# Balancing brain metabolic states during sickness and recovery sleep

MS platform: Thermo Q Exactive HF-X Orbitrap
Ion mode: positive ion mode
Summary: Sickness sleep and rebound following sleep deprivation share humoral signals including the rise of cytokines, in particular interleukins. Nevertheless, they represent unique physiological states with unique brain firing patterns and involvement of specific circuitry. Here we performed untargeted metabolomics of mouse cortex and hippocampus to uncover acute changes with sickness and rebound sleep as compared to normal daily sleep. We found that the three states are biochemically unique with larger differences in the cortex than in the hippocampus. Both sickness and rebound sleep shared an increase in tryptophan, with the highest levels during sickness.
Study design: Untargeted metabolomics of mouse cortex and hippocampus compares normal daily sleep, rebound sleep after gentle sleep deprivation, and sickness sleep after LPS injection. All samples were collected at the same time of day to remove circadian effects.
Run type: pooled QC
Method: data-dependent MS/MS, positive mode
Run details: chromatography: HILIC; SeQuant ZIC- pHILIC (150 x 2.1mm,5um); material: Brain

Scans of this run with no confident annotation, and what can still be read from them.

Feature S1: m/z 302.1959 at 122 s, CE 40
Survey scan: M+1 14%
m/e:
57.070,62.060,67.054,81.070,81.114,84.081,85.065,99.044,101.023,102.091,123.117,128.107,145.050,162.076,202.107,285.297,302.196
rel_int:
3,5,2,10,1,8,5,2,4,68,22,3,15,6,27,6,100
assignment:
-,C2H8NO+,-,C6H9+,-,C5H10N+,C5H9O+,-,C4H5O3+,C5H12NO+,C9H15+ (C6H13NO5 lost),C7H14NO+ (C8H14O4 lost),C6H9O4+ (C9H19NO lost),C6H12NO4+ (C9H16O lost),C9H16NO4+ (C6H12O lost),-,C15H28NO5+ (precursor)
Call: [M+H]+ of C15H27NO5; a weak lead is CC1(C)CC(OC(=O)CCC(=O)O)CC(C)(C)N1CCO or something close to it. Estimated probability 0.51.
Candidates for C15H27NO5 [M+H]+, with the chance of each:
  CC1(C)CC(O)CC(C)(C)N1CCOC(=O)CCC(=O)O (30%)
  CC1(C)CC(OC(=O)CCC(=O)O)CC(C)(C)N1CCO (30%)
  something else (40%)

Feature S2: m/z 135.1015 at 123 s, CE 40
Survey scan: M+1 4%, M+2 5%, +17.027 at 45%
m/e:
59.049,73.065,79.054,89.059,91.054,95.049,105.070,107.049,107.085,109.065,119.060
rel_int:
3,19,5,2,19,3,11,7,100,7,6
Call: Best ion formula, uncertain: C6H15O3+. Some main peaks are unassigned, so the spectrum may be mixed.

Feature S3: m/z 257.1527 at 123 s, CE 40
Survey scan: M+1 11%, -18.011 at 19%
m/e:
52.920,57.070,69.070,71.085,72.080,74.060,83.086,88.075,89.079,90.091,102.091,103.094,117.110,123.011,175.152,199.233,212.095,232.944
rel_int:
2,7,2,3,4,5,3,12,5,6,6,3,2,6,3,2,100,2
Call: Neutral losses: C2H7N to 212.095. By mass alone: 90.091 C4H12NO+, 57.070 C4H9+. No formula scored well. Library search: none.

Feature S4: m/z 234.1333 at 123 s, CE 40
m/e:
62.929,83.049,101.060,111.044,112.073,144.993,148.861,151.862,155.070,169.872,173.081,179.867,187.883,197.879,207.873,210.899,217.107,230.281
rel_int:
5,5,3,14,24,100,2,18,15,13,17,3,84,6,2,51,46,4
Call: Likely inorganic or metal-containing ion. This scan alone may not settle the call. Estimated probability 0.78. The spectrum may be mixed.

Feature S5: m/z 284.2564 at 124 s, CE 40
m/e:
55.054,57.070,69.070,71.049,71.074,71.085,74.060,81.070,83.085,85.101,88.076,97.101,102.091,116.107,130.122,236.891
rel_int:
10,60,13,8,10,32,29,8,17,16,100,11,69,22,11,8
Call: By mass alone: 130.122 C7H16NO+, 116.107 C6H14NO+, 102.091 C5H12NO+, 88.076 C4H10NO+, 85.101 C6H13+, 83.085 C6H11+, 81.070 C6H9+, 74.060 C3H8NO+, 71.085 C5H11+, 71.049 C4H7O+, 69.070 C5H9+, 57.070 C4H9+, 55.054 C4H7+. No formula scored well. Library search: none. The spectrum may be mixed.

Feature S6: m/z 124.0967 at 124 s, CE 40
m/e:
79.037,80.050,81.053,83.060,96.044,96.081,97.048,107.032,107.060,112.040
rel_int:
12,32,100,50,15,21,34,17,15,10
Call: Best ion formula, uncertain: C4H14NO3+. Another ion of the same compound would help confirm this. The spectrum may be mixed.

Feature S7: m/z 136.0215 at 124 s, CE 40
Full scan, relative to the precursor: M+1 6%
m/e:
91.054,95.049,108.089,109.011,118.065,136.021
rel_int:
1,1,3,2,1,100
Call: Best ion formula, uncertain: C7H6NS+.

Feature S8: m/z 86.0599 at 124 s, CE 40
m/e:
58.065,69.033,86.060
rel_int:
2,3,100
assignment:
C3H8N+ (CO lost),C4H5O+ (NH3 lost),C4H8NO+ (precursor)
Call: Likely formula C4H7NO ([M+H]+, ion C4H8NO+). Estimated probability 0.87.

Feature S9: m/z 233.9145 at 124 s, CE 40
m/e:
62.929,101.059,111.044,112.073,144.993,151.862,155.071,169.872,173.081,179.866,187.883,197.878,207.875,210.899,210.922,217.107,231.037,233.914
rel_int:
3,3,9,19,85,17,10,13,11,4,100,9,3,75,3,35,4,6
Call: Likely inorganic or metal-containing ion. This scan alone may not settle the call. Estimated probability 0.78. The spectrum may be mixed.

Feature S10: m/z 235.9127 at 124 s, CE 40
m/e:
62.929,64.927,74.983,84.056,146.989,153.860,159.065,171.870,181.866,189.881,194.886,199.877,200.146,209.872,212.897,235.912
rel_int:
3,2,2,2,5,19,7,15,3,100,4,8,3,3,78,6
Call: Likely inorganic or metal-containing ion. Estimated probability 0.80. The spectrum may be mixed.

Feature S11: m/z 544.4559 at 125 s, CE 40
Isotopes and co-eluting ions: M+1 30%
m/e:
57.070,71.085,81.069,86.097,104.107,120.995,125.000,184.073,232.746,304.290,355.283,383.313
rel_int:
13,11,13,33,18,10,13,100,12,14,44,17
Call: By mass alone: 104.107 C5H14NO+, 86.097 C5H12N+, 81.069 C6H9+, 71.085 C5H11+, 57.070 C4H9+. Often a marker: 104.107 (choline); isomers are possible. No formula scored well. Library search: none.

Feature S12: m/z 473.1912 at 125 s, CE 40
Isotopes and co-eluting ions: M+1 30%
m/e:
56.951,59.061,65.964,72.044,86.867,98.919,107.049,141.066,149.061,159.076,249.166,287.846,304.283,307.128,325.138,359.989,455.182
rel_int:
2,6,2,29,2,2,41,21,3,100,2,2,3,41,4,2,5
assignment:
-,C2H7N2+,-,C3H6NO+,-,-,C7H7O+,C6H9N2O2+,-,C6H11N2O3+,-,-,-,C15H19N2O5+ (C9H10O3 lost),C15H21N2O6+ (C9H8O2 lost),-,C24H27N2O7+ (H2O lost)
Call: Likely formula C24H28N2O8 ([M+H]+, ion C24H29N2O8+). Estimated probability 0.78.
Candidates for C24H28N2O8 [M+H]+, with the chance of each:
  O=C(CCc1ccc(O)cc1)OCCNC(=O)C(=O)NCCOC(=O)CCc1ccc(O)cc1 (in silico) (20%)
  something else (80%)

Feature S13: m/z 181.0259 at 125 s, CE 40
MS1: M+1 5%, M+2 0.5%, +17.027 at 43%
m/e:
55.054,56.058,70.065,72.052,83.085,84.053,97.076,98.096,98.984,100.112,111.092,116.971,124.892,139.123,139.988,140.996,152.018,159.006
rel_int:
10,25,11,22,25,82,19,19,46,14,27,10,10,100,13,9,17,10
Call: By mass alone: 55.054 C4H7+. No formula scored well. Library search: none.

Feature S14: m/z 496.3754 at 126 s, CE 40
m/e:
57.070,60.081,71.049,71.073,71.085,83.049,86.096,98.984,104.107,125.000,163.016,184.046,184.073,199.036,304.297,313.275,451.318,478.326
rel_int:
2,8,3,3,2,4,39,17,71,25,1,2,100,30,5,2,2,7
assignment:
-,C3H10N+,-,-,-,-,C5H12N+,H4O4P+,C5H14NO+,C2H6O4P+,-,-,C5H15NO4P+,C5H12O6P+,-,-,-,-
Call: Tentatively the lipid LPC O-17:0 (C25H54NO6P, [M+H]+). Estimated probability 0.57. The spectrum may be mixed.

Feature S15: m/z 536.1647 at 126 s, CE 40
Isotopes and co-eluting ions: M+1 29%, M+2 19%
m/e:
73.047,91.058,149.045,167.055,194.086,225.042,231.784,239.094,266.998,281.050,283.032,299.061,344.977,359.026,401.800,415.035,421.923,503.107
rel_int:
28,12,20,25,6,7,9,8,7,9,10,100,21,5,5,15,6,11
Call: Likely siloxane background ion. Estimated probability 0.95.
